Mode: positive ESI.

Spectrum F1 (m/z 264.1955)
m/z 58.0654 (100) C3H8N+ | 264.1956 (29) precursor | 119.0858 (24) C9H11+ | 115.0756 (9) C6H11O2+ | 91.0544 (7) C7H7+ | 246.1855 (5) C16H24NO+ (loss of H2O) | 172.1699 (5) C10H22NO+ (loss of C6H4O) | 246.1111 (5) | 218.0816 (5) | 246.1486 (4)
Interpretation: Tentatively Tramadol, COc1cccc(C2(O)CCCCC2CN(C)C)c1 or a related isomer (C16H25NO2, [M+H]+). Estimated probability 0.64. Retention time: 753 s.
Chance of each structure for C16H25NO2 [M+H]+: Tramadol, COc1cccc(C2(O)CCCCC2CN(C)C)c1 0.38; CC1CCCC(CN(C)C)C1(O)c1cccc(O)c1 0.12; Desvenlafaxine, CN(C)CC(c1ccc(O)cc1)C1(O)CCCCC1 0.10; CC1CCC(CN(C)C)C(O)(c2cccc(O)c2)C1 0.03; not listed 0.37

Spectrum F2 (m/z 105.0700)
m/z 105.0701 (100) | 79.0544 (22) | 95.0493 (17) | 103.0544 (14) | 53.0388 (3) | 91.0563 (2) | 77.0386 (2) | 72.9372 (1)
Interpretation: Composition C8H9+; not identified further. Retention time: 757 s.

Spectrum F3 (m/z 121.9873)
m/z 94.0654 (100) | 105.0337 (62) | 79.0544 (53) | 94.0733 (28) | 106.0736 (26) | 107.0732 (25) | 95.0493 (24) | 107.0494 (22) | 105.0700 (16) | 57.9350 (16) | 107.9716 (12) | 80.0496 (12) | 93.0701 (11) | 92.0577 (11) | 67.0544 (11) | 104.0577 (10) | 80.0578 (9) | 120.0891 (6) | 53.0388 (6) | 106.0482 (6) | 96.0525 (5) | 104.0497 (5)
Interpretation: No annotation. Retention time: 757 s.

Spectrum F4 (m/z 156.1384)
m/z 58.0654 (100) C3H8N+ (loss of C6H10O) | 156.1385 (68) precursor | 138.0915 (27) | 69.0700 (26) C5H9+ (loss of C4H9NO) | 95.0857 (26) C7H11+ (loss of C2H7NO) | 139.0755 (24) | 97.0650 (22) C6H9O+ (loss of C3H9N) | 126.0915 (17) C7H12NO+ (loss of C2H6) | 86.0350 (15) | 128.1071 (13) C7H14NO+ (loss of C2H4) | 111.0805 (13) C7H11O+ (loss of C2H7N) | 110.0967 (12) C7H12N+ (loss of C2H6O) | 110.0603 (12) | 83.0492 (11) C5H7O+ (loss of C4H11N) | 114.0665 (8) | 124.0758 (8) | 98.0965 (6) C6H12N+ (loss of C3H6O) | 110.0714 (6) | 93.0700 (5) C7H9+ (loss of C2H9NO) | 55.0545 (4) C4H7+ | 96.0809 (4) C6H10N+ (loss of C3H8O)
Interpretation: Likely formula C9H17NO ([M+H]+, ion C9H18NO+). Estimated probability 0.74. Retention time: 758 s.
Chance of each structure for C9H17NO [M+H]+: Triacetonamine, CC1(C)CC(=O)CC(C)(C)N1 0.33; not listed 0.67

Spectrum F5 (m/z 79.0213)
m/z 79.0213 (100) precursor | 63.9979 (63) | 61.0109 (22) C2H5S+ (loss of H2O) | 62.0187 (5)
Interpretation: Dimethyl sulfoxide, C[S+](C)[O-]; C2H6OS, [M+H]+. No standard was run. Estimated probability 0.90. Retention time: 759 s.
Chance of each structure for C2H6OS [M+H]+: Dimethyl sulfoxide, C[S+](C)[O-] 0.90; not listed 0.10

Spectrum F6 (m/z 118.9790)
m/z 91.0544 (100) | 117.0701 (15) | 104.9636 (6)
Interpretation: Unassigned. Retention time: 760 s.

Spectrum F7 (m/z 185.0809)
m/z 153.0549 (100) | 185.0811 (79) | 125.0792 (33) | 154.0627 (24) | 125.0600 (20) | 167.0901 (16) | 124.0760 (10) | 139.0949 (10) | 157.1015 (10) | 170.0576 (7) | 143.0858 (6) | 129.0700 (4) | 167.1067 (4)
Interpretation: Losses from the precursor: CH4O to 153.0549, C2H4O2 to 125.0600. Low-mass fragments fit 153.0549 C8H9O3+, 125.0600 C7H9O2+, 124.0760 C7H10NO+. Retention time: 761 s.

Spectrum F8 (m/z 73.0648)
m/z 55.0545 (100) C4H7+ (loss of H2O) | 73.0649 (56) precursor
Interpretation: Likely formula C4H8O ([M+H]+, ion C4H9O+). Class: Organooxygen compounds. Estimated probability 0.95. Retention time: 761 s.
Chance of each structure for C4H8O [M+H]+: Butanone, CCC(C)=O 0.47; 2-methylpropanal, CC(C)C=O 0.11; not listed 0.42

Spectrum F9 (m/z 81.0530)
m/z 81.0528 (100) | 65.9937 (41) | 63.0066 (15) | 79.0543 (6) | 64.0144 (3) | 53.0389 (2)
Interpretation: Ion formula probably C5H6N+. What was isolated is the M+1 isotope of that ion. Retention time: 762 s.

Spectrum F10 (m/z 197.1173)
m/z 197.1172 (100) precursor | 179.1070 (55) C11H15O2+ (loss of H2O) | 169.1225 (32) C10H17O2+ (loss of CO) | 137.1326 (27) | 137.0961 (27) C9H13O+ (loss of C2H4O2) | 151.1119 (26) C10H15O+ (loss of CH2O2) | 107.0857 (26) C8H11+ (loss of C3H6O3) | 135.1169 (18) C10H15+ (loss of CH2O3) | 81.0700 (17) C6H9+ | 133.1013 (17) C10H13+ (loss of CH2O2 + H2O) | 161.0964 (15) C11H13O+ (loss of 2 H2O) | 109.1013 (11) C8H13+ (loss of C3H4O3) | 71.0492 (10) C4H7O+ | 152.1071 (10) | 165.0548 (9) | 119.0857 (9) C9H11+ (loss of C2H6O3) | 165.0887 (9) | 72.0809 (8) | 123.0806 (8) C8H11O+ (loss of C3H6O2) | 137.0598 (8) C8H9O2+ (loss of C3H8O) | 109.0648 (8) C7H9O+ (loss of C4H8O2) | 93.0701 (7) C7H9+
Interpretation: Likely formula C11H16O3 ([M+H]+, ion C11H17O3+). Estimated probability 0.85. Retention time: 762 s.
Chance of each structure for C11H16O3 [M+H]+: Loliolide, CC1(C)CC(O)CC2(C)OC(=O)C=C12 0.12; not listed 0.88

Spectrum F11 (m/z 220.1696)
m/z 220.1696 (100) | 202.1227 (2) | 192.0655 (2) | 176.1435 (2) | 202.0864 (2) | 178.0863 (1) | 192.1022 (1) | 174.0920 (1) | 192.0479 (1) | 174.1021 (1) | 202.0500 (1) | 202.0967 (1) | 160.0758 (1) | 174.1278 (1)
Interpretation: Ion formula probably C14H22NO+. This ion alone may not settle the call. Retention time: 762 s.

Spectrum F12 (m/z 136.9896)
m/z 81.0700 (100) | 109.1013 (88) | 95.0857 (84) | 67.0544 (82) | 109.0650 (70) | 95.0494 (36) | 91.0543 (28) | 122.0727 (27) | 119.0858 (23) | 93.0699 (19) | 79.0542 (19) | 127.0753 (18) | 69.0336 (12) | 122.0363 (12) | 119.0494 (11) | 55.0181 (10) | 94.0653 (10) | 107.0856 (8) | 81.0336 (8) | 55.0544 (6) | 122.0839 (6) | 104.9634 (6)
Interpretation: Probably not a sample metabolite as such: iron adduct ion, FeC2H9O3+. This scan alone may not settle the call. Estimated probability 0.95. Retention time: 762 s.

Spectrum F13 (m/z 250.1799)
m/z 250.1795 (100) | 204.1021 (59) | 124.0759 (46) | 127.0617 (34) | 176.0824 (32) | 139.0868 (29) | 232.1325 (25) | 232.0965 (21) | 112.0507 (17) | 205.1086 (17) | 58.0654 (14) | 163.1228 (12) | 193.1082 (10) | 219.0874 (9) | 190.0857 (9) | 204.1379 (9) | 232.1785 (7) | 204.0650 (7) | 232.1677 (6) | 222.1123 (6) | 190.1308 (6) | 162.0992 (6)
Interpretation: Ion formula probably C15H24NO2+. This scan alone may not settle the call. Retention time: 764 s.

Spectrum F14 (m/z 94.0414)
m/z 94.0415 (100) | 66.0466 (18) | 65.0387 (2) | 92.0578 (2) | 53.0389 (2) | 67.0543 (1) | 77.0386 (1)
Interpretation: Losses from the precursor: CO to 66.0466. Low-mass fragments fit 65.0387 C5H5+, 53.0389 C4H5+. Retention time: 764 s.

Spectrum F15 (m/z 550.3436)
m/z 87.0442 (100) C4H7O2+ | 89.0599 (62) C4H9O2+ | 133.0861 (34) C6H13O3+ | 131.0705 (21) C6H11O3+ | 103.0392 (12) C4H7O3+ | 113.0599 (12) C6H9O2+ | 175.0967 (8) C8H15O4+ | 59.0494 (7) C3H7O+ | 177.1123 (6) C8H17O4+ | 103.0755 (6) C5H11O2+
Interpretation: Likely formula C23H48O13 ([M+NH4]+, ion C23H52NO13+). Estimated probability 0.87. Retention time: 768 s.

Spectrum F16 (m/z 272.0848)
m/z 154.0323 (100) C7H8NOS+ | 272.0854 (89) precursor | 119.0606 (87) C7H7N2+ | 239.1055 (38) C14H13N3O+• | 238.0977 (8) C14H12N3O+ (loss of H2S) | 123.0680 (7) | 140.0708 (6) | 122.0602 (6) C7H8NO+
Interpretation: Likely Cc1c(CSc2nc3ccccc3[nH]2)[nH]ccc1=O (C14H13N3OS, [M+H]+). Class: Benzimidazoles. Estimated probability 0.72. Retention time: 768 s.
Chance of each structure for C14H13N3OS [M+H]+: Cc1c(CSc2nc3ccccc3[nH]2)[nH]ccc1=O 0.72; not listed 0.28

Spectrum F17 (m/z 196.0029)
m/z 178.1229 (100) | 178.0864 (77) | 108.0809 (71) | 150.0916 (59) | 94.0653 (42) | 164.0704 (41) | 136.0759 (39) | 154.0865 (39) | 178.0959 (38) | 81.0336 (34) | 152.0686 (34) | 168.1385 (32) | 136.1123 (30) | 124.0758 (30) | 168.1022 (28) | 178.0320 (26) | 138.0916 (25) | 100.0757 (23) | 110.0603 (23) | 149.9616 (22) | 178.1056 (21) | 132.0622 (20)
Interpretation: Probably not a sample metabolite as such: iron adduct ion, FeC4H12O5+. This scan alone may not settle the call. Estimated probability 0.95. Retention time: 769 s.

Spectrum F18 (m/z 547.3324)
m/z 89.0598 (100) C4H9O2+ | 133.0861 (37) C6H13O3+ | 87.0442 (11) C4H7O2+
Interpretation: Likely dodecaethylene glycol, OCCOCCOCCOCCOCCOCCOCCOCCOCCOCCOCCOCCO (C24H50O13, [M+H]+). Class: Organooxygen compounds. Estimated probability 0.84. Retention time: 770 s.
Chance of each structure for C24H50O13 [M+H]+: dodecaethylene glycol, OCCOCCOCCOCCOCCOCCOCCOCCOCCOCCOCCOCCO 0.84; not listed 0.16

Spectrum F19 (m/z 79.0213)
m/z 79.0212 (100) precursor | 63.9979 (63) | 61.0108 (21) C2H5S+ (loss of H2O) | 62.0186 (5)
Interpretation: Dimethyl sulfoxide, C[S+](C)[O-]; C2H6OS, [M+H]+. No standard was run. Estimated probability 0.90. Retention time: 770 s.
Chance of each structure for C2H6OS [M+H]+: Dimethyl sulfoxide, C[S+](C)[O-] 0.90; not listed 0.10

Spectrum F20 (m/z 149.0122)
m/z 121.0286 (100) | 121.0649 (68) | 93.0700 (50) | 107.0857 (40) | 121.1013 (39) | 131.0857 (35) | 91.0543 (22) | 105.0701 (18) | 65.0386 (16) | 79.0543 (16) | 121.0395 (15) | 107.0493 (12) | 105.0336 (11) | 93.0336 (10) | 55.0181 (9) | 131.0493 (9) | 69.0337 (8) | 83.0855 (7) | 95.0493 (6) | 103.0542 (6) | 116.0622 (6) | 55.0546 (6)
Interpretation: Low-mass fragments fit 69.0337 C4H5O+, 55.0181 C3H3O+. Retention time: 770 s.

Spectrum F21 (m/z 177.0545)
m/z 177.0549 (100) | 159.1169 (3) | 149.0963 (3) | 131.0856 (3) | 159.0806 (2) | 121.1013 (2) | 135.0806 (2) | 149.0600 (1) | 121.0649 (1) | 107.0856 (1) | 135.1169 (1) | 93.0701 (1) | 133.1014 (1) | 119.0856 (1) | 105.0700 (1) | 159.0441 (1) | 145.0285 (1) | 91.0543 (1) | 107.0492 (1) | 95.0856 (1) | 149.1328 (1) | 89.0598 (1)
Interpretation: Ion formula probably C10H9O3+. Retention time: 771 s.

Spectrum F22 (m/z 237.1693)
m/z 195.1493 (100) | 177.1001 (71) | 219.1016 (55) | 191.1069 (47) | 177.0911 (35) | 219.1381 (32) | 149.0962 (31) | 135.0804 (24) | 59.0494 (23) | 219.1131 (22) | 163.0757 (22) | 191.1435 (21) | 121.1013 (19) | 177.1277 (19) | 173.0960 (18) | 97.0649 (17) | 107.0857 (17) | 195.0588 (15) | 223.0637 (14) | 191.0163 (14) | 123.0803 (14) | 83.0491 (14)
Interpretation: Low-mass fragments fit 59.0494 C3H7O+. Retention time: 772 s.

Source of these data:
Acquired on: Q Exactive HF
Extract: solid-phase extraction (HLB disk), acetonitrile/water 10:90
Setting: river, Luxembourg monitoring
Method: LC-HRMS Q Exactive HF, positive mode
Material: river surface water
Dataset: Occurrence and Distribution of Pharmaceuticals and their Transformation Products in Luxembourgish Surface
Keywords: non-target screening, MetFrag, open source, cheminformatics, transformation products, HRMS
